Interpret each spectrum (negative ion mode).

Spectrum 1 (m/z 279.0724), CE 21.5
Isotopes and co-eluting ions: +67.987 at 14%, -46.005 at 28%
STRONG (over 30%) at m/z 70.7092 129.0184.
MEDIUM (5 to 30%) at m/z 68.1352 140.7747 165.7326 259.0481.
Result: The ion is C10H15O9-. This scan alone may not settle the call. Observed at 947 s.

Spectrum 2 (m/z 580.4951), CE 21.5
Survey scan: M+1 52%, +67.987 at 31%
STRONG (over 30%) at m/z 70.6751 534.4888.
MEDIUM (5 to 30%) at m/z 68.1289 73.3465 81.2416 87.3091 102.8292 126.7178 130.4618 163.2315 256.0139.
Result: The ion is C35H66NO5-. This scan alone may not settle the call. Observed at 855 s.
Assigned peaks: m/z 534.4888 C34H64NO3- (loss of CH2O2)

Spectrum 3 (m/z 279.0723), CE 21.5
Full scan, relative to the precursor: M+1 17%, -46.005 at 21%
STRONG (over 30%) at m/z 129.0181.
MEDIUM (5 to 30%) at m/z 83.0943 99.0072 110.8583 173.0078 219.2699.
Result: Tentative composition C10H15O9-. This scan alone may not settle the call. Observed at 923 s.

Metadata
Source: Solanum lycopersicum
MS platform: Thermo Q Exactive Plus Orbitrap
Preparation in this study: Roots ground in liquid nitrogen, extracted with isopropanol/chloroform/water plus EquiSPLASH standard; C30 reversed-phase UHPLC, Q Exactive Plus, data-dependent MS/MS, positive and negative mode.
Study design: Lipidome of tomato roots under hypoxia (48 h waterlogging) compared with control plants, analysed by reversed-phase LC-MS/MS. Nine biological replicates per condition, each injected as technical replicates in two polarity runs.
Sample: extract: isopropanol/chloroform/methanol lipid extraction; material: roots; method: C30 reversed phase, negative mode; strain: Moneymaker; treatment: hypoxia (48 h waterlogging)
Title: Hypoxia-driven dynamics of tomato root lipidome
